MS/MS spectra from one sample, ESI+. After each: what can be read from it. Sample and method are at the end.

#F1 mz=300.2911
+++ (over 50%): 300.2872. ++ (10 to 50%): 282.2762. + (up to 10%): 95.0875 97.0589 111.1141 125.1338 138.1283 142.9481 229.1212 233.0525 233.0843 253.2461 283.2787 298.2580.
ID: Tentative composition C18H38NO2+. Eluted at 7.2 min.

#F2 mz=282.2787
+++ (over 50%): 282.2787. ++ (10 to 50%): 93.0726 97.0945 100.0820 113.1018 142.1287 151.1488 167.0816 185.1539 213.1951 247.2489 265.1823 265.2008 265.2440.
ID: Tentative composition C18H36NO+. A better scan would help confirm this. Some main peaks are unassigned, so the spectrum may be mixed. Eluted at 7.2 min.

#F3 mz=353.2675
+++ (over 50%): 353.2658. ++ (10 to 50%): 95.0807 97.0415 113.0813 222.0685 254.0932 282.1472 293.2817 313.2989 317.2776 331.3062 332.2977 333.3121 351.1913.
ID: Tentative composition C19H38NaO4+. Another ion of the same compound would help confirm this. Some main peaks are unassigned, so the spectrum may be mixed. Eluted at 7.2 min.

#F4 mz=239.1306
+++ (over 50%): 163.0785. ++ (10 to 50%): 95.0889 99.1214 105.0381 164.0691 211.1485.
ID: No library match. Ranked ion formulas (unconfirmed): C10H23O4S+, score 0.09. Eluted at 7.2 min.

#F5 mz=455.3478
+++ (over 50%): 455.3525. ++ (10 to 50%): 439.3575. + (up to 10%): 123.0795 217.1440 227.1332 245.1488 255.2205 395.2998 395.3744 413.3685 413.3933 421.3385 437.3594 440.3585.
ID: Tentative composition C30H47O3+. A better scan would help confirm this. Eluted at 7.3 min.

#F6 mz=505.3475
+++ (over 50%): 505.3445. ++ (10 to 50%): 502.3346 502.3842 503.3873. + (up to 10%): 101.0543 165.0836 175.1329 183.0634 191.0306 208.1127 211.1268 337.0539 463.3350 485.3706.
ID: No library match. No confident formula. Precursor loses C2H2O to 463.3350. Eluted at 7.3 min.

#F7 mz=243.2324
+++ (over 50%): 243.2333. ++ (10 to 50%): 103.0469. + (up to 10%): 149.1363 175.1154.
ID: Tentative composition C15H31O2+. A better scan would help confirm this. Eluted at 7.3 min.

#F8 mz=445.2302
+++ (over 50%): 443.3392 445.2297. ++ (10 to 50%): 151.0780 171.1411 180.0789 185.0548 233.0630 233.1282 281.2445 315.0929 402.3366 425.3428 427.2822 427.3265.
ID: Tentative composition C20H39NaO7P+. The call may need more than this one scan. Some main peaks are unassigned, so the spectrum may be mixed. Eluted at 7.3 min.

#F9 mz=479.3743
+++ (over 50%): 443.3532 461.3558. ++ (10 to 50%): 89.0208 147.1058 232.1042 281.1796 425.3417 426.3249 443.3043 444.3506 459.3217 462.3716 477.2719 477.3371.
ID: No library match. No confident formula. Precursor loses 2 H2O to 443.3532, 3 H2O to 425.3417. Eluted at 7.3 min.

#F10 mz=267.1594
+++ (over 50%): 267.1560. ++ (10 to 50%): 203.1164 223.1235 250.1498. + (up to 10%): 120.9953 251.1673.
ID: Tentative composition C15H23O4+. A better scan would help confirm this. Eluted at 7.4 min.

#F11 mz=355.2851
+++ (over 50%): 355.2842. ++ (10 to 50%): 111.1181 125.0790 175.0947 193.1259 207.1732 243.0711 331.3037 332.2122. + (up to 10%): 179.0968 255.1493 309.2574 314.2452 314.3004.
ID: Tentative composition C21H39O4+. A better scan would help confirm this. Eluted at 7.4 min.

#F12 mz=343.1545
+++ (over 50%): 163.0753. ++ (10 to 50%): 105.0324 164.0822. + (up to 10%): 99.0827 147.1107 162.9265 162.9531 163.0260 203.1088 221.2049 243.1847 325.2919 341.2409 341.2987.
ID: Tentatively Di(propylene glycol) dibenzoate, CC(COCC(C)OC(=O)c1ccccc1)OC(=O)c1ccccc1 (C20H22O5, [M+H]+). A better scan would help confirm this. Estimated probability 0.52. Eluted at 7.4 min.
Peak assignments: 203.1088: C13H15O2+; 163.0753: C10H11O2+; 105.0324: C7H5O+
Ranked candidates for C20H22O5 [M+H]+: Di(propylene glycol) dibenzoate, CC(COCC(C)OC(=O)c1ccccc1)OC(=O)c1ccccc1 0.52; 2-(2-benzoyloxypropoxy)propyl benzoate, CC(COC(=O)c1ccccc1)OCC(C)OC(=O)c1ccccc1 0.07; 3-(3-benzoyloxypropoxy)propyl benzoate, O=C(OCCCOCCCOC(=O)c1ccccc1)c1ccccc1 0.06; other 0.35

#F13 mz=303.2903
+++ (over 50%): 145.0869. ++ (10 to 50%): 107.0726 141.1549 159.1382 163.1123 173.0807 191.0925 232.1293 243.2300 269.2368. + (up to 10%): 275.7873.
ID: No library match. Ranked ion formulas (unconfirmed): C18H39O3+, score 0.22. Eluted at 7.4 min.

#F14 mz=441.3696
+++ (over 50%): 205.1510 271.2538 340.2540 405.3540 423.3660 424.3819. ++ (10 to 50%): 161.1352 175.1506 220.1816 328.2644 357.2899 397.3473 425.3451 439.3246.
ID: Tentative composition C30H49O2+. Some main peaks are unassigned, so the spectrum may be mixed. Eluted at 7.5 min.

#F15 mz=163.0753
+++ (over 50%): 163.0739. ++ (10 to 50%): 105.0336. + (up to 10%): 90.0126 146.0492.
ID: Ion C10H11O2+, likely [M+H]+ of C10H10O2; structure open. Estimated probability 0.74. Eluted at 7.5 min.
Peak assignments: 163.0739: precursor; 105.0336: C7H5O+
Ranked candidates for C10H10O2 [M+H]+: Benzoylacetone, CC(=O)CC(=O)c1ccccc1 0.30; 1-(7-methoxycyclohepta-1,3,4,6-tetraen-1-yl)ethanone, COC1=CC=C=CC=C1C(C)=O 0.08; Allyl benzoate, C=CCOC(=O)c1ccccc1 0.07; other 0.55

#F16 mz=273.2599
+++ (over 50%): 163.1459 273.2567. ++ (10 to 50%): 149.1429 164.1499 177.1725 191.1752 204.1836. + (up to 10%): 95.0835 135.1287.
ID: Tentative composition C20H33+. A better scan would help confirm this. Some main peaks are unassigned, so the spectrum may be mixed. Eluted at 7.5 min.

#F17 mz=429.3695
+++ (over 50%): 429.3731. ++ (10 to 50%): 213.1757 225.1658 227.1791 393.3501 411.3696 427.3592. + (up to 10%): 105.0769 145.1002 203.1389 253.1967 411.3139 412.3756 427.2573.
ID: Tentative composition C29H49O2+. A better scan would help confirm this. Eluted at 7.6 min.

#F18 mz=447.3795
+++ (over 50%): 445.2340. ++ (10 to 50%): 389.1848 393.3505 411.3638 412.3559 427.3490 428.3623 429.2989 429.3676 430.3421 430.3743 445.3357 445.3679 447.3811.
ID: Tentative composition C29H51O3+. A better scan would help confirm this. Eluted at 7.6 min.

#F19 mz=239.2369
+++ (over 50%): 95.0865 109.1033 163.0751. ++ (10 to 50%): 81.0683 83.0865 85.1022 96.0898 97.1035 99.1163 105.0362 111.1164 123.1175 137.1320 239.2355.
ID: Ion C16H31O+, likely [M+H-H2O]+ of C16H32O2; structure open. Likely class: Fatty Acyls. A better scan would help confirm this. Estimated probability 0.89. Eluted at 7.6 min.
Peak assignments: 239.2355: precursor; 137.1320: C10H17+; 123.1175: C9H15+; 111.1164: C8H15+; 99.1163: C7H15+; 95.0865: C7H11+; 85.1022: C6H13+; 83.0865: C6H11+; 81.0683: C6H9+
Ranked candidates for C16H32O2 [M+H-H2O]+: Palmitic acid, CCCCCCCCCCCCCCCC(=O)O 0.30; 1-hydroxyhexadecan-4-one, CCCCCCCCCCCCC(=O)CCCO 0.04; other 0.66

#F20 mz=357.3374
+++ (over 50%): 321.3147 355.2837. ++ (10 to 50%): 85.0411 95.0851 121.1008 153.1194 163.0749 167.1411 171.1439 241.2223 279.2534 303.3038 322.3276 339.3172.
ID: Tentative composition C22H45O3+. A better scan would help confirm this. Some main peaks are unassigned, so the spectrum may be mixed. Eluted at 7.6 min.

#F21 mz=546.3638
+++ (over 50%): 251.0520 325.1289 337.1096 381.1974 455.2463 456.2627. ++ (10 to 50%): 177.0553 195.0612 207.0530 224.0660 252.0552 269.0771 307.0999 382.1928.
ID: Tentative composition C28H52NO9+. Another ion of the same compound would help confirm this. Some main peaks are unassigned, so the spectrum may be mixed. Eluted at 7.6 min.

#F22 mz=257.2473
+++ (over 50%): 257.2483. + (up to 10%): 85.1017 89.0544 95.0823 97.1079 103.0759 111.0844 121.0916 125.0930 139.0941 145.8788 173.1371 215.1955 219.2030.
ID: Tentative composition C16H33O2+. Eluted at 7.6 min.

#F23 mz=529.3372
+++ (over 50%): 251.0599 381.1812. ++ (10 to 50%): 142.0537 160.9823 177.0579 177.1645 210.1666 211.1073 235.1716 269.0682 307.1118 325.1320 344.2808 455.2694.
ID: Tentative composition C28H49O9+. A better scan would help confirm this. Some main peaks are unassigned, so the spectrum may be mixed. Eluted at 7.7 min.

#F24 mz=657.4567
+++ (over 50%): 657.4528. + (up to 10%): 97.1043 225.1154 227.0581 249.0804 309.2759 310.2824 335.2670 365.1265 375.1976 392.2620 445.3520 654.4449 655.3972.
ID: Tentative composition C34H66NaO10+. Another ion of the same compound would help confirm this. Eluted at 7.7 min.

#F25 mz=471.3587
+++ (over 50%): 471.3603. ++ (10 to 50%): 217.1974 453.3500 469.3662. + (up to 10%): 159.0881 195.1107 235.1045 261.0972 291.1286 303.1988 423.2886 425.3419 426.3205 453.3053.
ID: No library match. No confident formula. Precursor loses H2O to 453.3500. Eluted at 7.7 min.

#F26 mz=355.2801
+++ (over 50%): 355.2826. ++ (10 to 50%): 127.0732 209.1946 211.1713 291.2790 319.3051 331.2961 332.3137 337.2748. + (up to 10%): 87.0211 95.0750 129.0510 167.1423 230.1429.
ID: Tentative composition C21H39O4+. A better scan would help confirm this. Eluted at 7.7 min.

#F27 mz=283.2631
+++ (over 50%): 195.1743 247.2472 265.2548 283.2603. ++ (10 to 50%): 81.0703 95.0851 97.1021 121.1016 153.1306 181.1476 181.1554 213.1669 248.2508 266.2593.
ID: Composition C18H35O2+; not identified further. Eluted at 7.7 min.

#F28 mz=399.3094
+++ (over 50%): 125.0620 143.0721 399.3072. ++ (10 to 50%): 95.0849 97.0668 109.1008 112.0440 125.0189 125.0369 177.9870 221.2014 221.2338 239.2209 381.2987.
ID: Tentative composition C23H43O5+. Eluted at 7.7 min.

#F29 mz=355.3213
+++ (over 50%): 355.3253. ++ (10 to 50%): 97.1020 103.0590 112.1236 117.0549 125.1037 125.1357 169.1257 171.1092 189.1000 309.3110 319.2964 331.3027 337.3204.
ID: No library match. No confident formula. Small ions: 97.1020 C7H13+. Eluted at 7.7 min.

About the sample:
Species: Homo sapiens
Instrument: maXis
Sample: extract: 80% methanol; method: reverse phase C18, positive ESI, maXis II; material: skin swab; treatment: decomposition of donor body outdoors; clinical group: deceased
Dataset: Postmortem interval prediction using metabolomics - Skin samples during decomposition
